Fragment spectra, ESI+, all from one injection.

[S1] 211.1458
strong (>30%): 211.145 [C11H19N2O2+ precursor] 183.149 [C10H19N2O+ (loss of CO)] 114.091 [C6H12NO+ (loss of C5H7NO)]
medium (5-30%): 154.078 194.118 [C11H16NO2+ (loss of NH3)] 183.208 155.152 195.128
weak (<5%): 114.125 138.058 154.149 183.223
Assignment: Likely Cyclo(proline-leucine), CC(C)CC1NC(=O)C2CCCN2C1=O or a close isomer (C11H18N2O2, [M+H]+). Class: Carboxylic acids and derivatives. A better scan would help confirm this. (p = 0.75). Retention time: 1.8 min.
Ranked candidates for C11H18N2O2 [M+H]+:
  Cyclo(proline-leucine), CC(C)CC1NC(=O)C2CCCN2C1=O 34%
  not listed 66%

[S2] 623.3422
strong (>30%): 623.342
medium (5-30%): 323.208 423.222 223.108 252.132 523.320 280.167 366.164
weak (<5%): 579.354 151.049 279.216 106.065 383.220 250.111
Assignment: Small ions: 106.065 C7H8N+. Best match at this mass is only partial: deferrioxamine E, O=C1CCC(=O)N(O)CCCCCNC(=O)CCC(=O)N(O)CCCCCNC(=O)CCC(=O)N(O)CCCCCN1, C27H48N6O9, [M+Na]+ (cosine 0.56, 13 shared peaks). Retention time: 2.0 min.

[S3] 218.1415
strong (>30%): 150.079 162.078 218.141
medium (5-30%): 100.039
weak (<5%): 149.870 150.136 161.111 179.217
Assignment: Best ion formula, uncertain: C11H16N5+. A better scan would help confirm this. Retention time: 2.0 min.

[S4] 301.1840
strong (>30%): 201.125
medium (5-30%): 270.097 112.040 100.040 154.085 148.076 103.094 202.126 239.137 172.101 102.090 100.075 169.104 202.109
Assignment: Small ions: 100.040 C4H6NO2+. Retention time: 2.0 min.

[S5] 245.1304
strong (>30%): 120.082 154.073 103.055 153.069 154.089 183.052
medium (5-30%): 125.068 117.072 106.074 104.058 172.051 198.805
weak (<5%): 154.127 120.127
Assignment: Ion formula C14H17N2O2+; adduct and structure open. A better scan would help confirm this. Retention time: 2.0 min.

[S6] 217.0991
strong (>30%): 157.075 [C10H9N2+ (loss of C2H4O2)] 158.063 175.086 [C10H11N2O+ (loss of C2H2O)] 130.065 [C9H8N+ (loss of C3H5NO2)] 217.096 [C12H13N2O2+ precursor] 118.066 [C8H8N+ (loss of C4H5NO2)] 100.038 [C4H6NO2+]
medium (5-30%): 162.071 153.014 162.086 100.067 158.092
weak (<5%): 175.136 100.105
Assignment: Tentatively N-Acetyl-beta-oxotryptamine, CC(=O)NCC(=O)c1c[nH]c2ccccc12 (C12H12N2O2, [M+H]+). (p = 0.69). Retention time: 2.0 min.
Ranked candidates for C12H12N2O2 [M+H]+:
  N-Acetyl-beta-oxotryptamine, CC(=O)NCC(=O)c1c[nH]c2ccccc12 69%
  N-[(1S)-1-(1H-indol-3-yl)-2-oxoethyl]acetamide, CC(=O)NC(C=O)c1c[nH]c2ccccc12 4%
  not listed 27%

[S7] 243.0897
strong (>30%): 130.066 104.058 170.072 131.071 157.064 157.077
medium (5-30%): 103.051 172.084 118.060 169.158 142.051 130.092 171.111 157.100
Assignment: Ion formula C12H11N4O2+; adduct and structure open. A better scan would help confirm this. Retention time: 2.2 min.

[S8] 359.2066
strong (>30%): 207.099 [C10H13N3O2+•] 283.154 [C13H21N3O4+•]
medium (5-30%): 177.089 208.103 178.083 [C5H12N3O4+] 253.138
weak (<5%): 283.213 284.157 207.143 208.131 206.998 284.828 205.991 207.013
Assignment: Ion formula C14H27N6O5+; adduct and structure open. Class: Organonitrogen compounds. (p = 0.97). Retention time: 2.8 min.
Ranked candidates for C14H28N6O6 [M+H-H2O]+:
  COCN(CO)c1nc(N(COC)COC)nc(N(COC)COC)n1 30%
  not listed 70%

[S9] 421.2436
strong (>30%): 283.154 359.207 207.099 [C8H11N6O+]
medium (5-30%): 284.154 208.104 360.209 329.194 177.090 [C11H13O2+]
weak (<5%): 253.145 313.165 283.244 356.991 359.136 207.150
Assignment: [M+H]+ of C16H32N6O7, probably COCOCN(COC)c1nc(N(COC)COC)nc(N(COC)COC)n1. Class: Organonitrogen compounds. (p = 0.74). Retention time: 2.9 min.
Ranked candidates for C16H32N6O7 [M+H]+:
  COCOCN(COC)c1nc(N(COC)COC)nc(N(COC)COC)n1 74%
  not listed 26%

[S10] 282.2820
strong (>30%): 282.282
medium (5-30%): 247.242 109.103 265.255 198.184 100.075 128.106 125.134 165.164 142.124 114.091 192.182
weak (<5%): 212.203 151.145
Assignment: Precursor loses NH3 to 265.255. Retention time: 5.3 min.

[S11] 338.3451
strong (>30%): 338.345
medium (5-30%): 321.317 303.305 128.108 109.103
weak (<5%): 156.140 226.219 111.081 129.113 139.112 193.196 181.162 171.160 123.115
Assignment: Precursor loses NH3 to 321.317. Retention time: 6.1 min.

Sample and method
Species: Salinispora oceanensis
Acquired on: 6520 Quadrupole Time-of-Flight LC/MS
Medium: A1 medium
Setting: isolation site: Madeira Islands
Extract: ethyl acetate
Time: day 12
Strain: CNY_673
Study: Salinispora chemotyping project
Keywords: salinispora
